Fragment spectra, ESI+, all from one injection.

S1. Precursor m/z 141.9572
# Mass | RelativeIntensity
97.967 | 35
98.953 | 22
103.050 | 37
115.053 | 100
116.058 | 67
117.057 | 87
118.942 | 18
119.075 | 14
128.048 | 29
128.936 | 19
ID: Losses from the precursor: CO2 to 97.967. RT = 96 s

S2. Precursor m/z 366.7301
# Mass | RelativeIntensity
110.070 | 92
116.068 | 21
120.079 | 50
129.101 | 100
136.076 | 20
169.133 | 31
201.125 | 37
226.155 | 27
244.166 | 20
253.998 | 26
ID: Fragments with one fitting formula: 116.068 C5H10NO2+. RT = 238 s

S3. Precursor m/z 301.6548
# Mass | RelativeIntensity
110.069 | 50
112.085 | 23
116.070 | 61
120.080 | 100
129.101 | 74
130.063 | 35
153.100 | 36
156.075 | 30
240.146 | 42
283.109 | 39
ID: No annotation. RT = 255 s

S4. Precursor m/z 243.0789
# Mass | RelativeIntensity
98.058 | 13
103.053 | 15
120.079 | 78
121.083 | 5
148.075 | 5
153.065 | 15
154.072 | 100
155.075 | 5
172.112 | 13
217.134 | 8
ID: Formula candidates: C10H15N2O3S+, score 0.40. RT = 263 s

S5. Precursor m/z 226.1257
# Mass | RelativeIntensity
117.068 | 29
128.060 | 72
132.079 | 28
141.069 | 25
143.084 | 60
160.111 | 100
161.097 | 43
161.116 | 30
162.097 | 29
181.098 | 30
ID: Formula candidates: C12H20NOS+, score 0.46. RT = 281 s

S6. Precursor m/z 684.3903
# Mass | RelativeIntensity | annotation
147.074 | 12 | C5H11N2O3+
230.113 | 100 | 
231.116 | 11 | 
243.134 | 59 | 
244.130 | 40 | 
329.183 | 11 | C19H25N2O3+
356.217 | 41 | 
360.194 | 11 | 
455.285 | 23 | 
488.247 | 13 | 
ID: C31H54N7O10+; most likely C31H53N7O10 as [M+H]+. No structure assigned. Confidence 0.89. RT = 284 s

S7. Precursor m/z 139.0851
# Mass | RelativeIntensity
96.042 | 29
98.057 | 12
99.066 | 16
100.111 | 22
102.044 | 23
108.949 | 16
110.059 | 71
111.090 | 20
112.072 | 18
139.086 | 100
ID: Losses from the precursor: CO to 111.090. RT = 319 s

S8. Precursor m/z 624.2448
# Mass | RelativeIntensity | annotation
116.069 | 15 | C5H10NO2+
155.080 | 12 | 
183.149 | 26 | C10H19N2O+
211.144 | 17 | 
215.138 | 11 | 
229.154 | 13 | 
245.115 | 10 | 
328.223 | 25 | 
527.193 | 16 | 
624.246 | 100 | C29H39N5NaO7S+ (precursor)
ID: C29H39N5NaO7S+; most likely C29H39N5O7S as [M+Na]+. No structure assigned. Another ion of the same compound would help confirm this. Confidence 0.89. RT = 346 s

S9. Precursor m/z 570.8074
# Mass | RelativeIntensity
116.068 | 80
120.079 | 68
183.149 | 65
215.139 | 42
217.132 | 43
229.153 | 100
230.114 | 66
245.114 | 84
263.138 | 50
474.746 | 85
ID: Fragments with one fitting formula: 116.068 C5H10NO2+. RT = 382 s

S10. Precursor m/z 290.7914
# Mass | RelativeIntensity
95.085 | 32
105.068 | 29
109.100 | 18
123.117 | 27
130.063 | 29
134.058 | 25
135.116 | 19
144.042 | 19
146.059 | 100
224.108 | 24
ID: Unknown. RT = 403 s

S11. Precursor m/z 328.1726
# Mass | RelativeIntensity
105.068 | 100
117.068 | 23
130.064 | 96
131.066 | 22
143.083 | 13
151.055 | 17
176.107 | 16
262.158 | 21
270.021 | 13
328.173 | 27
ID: Formula candidates: C20H26NOS+, score 0.19. RT = 417 s

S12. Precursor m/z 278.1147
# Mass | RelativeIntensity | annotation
95.084 | 48 | 
99.093 | 19 | 
105.066 | 27 | 
129.102 | 19 | 
132.041 | 20 | C6H7NNaO+
132.078 | 31 | 
181.097 | 100 | 
198.127 | 19 | C14H16N+
201.048 | 29 | 
278.112 | 34 | C16H17NNaO2+ (precursor)
ID: Tentatively 2-(2-hydroxyphenyl)-N-(2-phenylethyl)acetamide, O=C(Cc1ccccc1O)NCCc1ccccc1 (C16H17NO2, [M+Na]+). Another ion of the same compound would help confirm this. Confidence 0.62. RT = 422 s

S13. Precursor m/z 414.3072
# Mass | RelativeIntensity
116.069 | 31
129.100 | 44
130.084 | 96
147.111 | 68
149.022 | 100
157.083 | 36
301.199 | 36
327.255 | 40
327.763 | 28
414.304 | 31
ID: Fragments with one fitting formula: 116.069 C5H10NO2+. RT = 435 s

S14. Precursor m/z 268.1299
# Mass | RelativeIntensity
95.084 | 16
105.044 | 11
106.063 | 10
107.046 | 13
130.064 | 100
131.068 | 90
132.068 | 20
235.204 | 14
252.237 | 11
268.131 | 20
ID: Formula candidates: C10H23NO5P+, score 0.21. RT = 462 s

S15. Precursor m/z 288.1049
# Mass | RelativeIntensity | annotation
130.063 | 37 | C9H8N+
132.043 | 23 | C8H6NO+
167.073 | 12 | 
170.096 | 6 | C12H12N+
180.080 | 100 | 
181.087 | 42 | 
198.091 | 14 | 
214.123 | 7 | C14H16NO+
228.084 | 7 | C14H14NS+
246.095 | 5 | C14H16NOS+
ID: Tentative composition C16H18NO2S+. Confidence 0.58. RT = 486 s

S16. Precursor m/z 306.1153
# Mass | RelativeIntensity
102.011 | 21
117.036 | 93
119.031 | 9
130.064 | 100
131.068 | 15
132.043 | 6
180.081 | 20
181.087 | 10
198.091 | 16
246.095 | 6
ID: Formula candidates: C16H20NO3S+, score 0.62. The first would be C16H19NO3S as [M+H]+. Under C16H20NO3S+: main product ions: 246.095 C14H16NOS+, 180.081 C10H14NS+, 132.043 C8H6NO+, 130.064 C9H8N+, 117.036 C5H9OS+. RT = 487 s

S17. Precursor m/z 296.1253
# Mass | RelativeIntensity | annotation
126.054 | 100 | C6H8NO2+
130.064 | 40 | C9H8N+
131.067 | 29 | 
132.043 | 64 | C8H6NO+
133.046 | 42 | 
137.070 | 16 | 
151.062 | 28 | 
187.130 | 13 | 
214.123 | 17 | C14H16NO+
215.126 | 27 | 
ID: Tentative composition C16H19NNaO3+. Another ion of the same compound would help confirm this. Confidence 0.72. RT = 490 s

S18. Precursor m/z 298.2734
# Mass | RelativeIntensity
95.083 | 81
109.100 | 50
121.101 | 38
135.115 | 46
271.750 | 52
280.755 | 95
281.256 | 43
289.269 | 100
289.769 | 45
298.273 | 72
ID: Tentative composition C18H36NO2+. RT = 499 s

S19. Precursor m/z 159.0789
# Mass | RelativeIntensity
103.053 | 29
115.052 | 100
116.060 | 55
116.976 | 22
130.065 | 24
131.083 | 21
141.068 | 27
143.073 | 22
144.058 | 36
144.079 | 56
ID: Losses from the precursor: H2O to 141.068, CO to 131.083. RT = 499 s

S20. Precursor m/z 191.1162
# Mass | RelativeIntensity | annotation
98.973 | 9 | 
103.054 | 17 | C8H7+
105.068 | 100 | C8H9+
107.049 | 22 | C7H7O+
117.068 | 6 | C9H9+
121.972 | 5 | 
135.043 | 14 | 
136.042 | 5 | 
141.966 | 5 | 
151.059 | 5 | 
ID: Tentative composition C11H15N2O+. Confidence 0.59. RT = 503 s

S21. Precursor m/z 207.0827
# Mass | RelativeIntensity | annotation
98.059 | 5 | 
103.053 | 58 | C8H7+
104.060 | 32 | 
105.068 | 20 | C8H9+
117.070 | 4 | C9H9+
131.084 | 5 | C10H11+
135.025 | 22 | C8H7S+
136.033 | 48 | 
151.056 | 100 | C9H11S+
152.059 | 6 | 
ID: Tentative composition C12H15OS+. Confidence 0.57. RT = 504 s

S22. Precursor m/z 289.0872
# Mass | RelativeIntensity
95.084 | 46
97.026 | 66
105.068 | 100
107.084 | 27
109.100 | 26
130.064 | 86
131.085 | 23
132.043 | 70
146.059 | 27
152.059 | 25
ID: No confident match or formula. RT = 508 s

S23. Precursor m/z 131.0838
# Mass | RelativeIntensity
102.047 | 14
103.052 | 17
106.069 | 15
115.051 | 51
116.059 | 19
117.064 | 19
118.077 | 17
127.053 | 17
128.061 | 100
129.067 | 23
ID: Composition C10H11+; not identified further. A better scan would help confirm this. RT = 512 s

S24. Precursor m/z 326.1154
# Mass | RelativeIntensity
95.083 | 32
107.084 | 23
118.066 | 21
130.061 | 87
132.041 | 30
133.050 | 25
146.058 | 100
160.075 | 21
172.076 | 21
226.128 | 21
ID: Formula candidates: C14H20N3O4S+, score 0.15. RT = 526 s

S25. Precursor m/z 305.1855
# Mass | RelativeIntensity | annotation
95.084 | 57 | C7H11+
130.064 | 100 | C9H8N+
131.067 | 9 | 
132.043 | 26 | C8H6NO+
144.080 | 12 | C10H10N+
146.059 | 4 | C9H8NO+
158.060 | 7 | C10H8NO+
214.123 | 9 | C14H16NO+
228.138 | 31 | C15H18NO+
229.141 | 5 | 
ID: Tentative composition C17H25N2O3+. Confidence 0.51. RT = 530 s

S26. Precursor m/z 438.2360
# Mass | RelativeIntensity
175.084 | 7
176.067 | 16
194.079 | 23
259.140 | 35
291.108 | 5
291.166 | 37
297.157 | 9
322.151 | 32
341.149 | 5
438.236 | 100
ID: Formula candidates: C25H32N3O4+, score 0.28. RT = 553 s

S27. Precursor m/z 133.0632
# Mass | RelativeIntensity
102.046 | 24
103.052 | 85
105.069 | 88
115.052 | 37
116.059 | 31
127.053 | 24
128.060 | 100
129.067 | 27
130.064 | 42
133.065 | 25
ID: C9H9O+; most likely C9H8O as [M+H]+. No structure assigned. RT = 558 s

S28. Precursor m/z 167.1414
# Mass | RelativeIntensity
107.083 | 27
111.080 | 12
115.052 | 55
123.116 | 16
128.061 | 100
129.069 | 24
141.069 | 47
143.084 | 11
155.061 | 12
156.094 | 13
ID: Tentative composition C11H19O+. A better scan would help confirm this. Some main peaks are unassigned, so the spectrum may be mixed. RT = 559 s

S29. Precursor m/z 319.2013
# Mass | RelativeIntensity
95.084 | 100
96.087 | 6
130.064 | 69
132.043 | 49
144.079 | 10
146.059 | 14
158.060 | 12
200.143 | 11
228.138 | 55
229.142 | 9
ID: Formula candidates: C18H27N2O3+, score 0.22. Losses from the precursor: C3H9NO2 to 228.138. RT = 562 s

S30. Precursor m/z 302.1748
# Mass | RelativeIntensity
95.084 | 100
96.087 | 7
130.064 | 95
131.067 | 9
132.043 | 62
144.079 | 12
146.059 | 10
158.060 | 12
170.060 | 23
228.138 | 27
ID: Formula candidates: C18H24NO3+, score 0.73. The first would be C18H23NO3 as [M+H]+. Under C18H24NO3+: fragment formulas: 228.138 C15H18NO+, 170.060 C11H8NO+, 158.060 C10H8NO+, 146.059 C9H8NO+, 144.079 C10H10N+, 132.043 C8H6NO+, 130.064 C9H8N+, 95.084 C7H11+. RT = 562 s

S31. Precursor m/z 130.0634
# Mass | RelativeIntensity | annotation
95.047 | 7 | 
96.049 | 2 | 
102.045 | 6 | 
103.053 | 48 | C8H7+
103.091 | 2 | 
104.048 | 23 | C7H6N+
105.044 | 15 | 
128.048 | 12 | 
130.064 | 100 | C9H8N+ (precursor)
ID: Tentative composition C9H8N+. May be an in-source fragment. Confidence 0.85. RT = 563 s

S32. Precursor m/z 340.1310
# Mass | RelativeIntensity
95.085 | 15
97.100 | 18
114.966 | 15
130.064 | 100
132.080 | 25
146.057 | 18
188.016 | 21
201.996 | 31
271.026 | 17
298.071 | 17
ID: Fragments with one fitting formula: 97.100 C7H13+, 95.085 C7H11+. RT = 563 s

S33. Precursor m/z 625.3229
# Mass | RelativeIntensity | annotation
228.138 | 14 | C15H18NO+
229.141 | 8 | 
250.120 | 10 | 
324.156 | 100 | 
325.159 | 18 | 
ID: Tentative composition C36H46N2NaO6+. Confidence 0.68. RT = 564 s

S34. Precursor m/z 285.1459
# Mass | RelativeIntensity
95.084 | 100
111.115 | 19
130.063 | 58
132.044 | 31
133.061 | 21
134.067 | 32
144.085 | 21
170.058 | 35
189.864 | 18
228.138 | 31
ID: Fragments with one fitting formula: 111.115 C8H15+. RT = 592 s

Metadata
Organism: Xenorhabdus
Instrument: impact
Preparation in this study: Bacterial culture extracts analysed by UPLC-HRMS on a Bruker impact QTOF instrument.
Study: Xenorhabdus Photorhabdus GoetheUni
Keywords: Xenorhabdus, Photorhabus
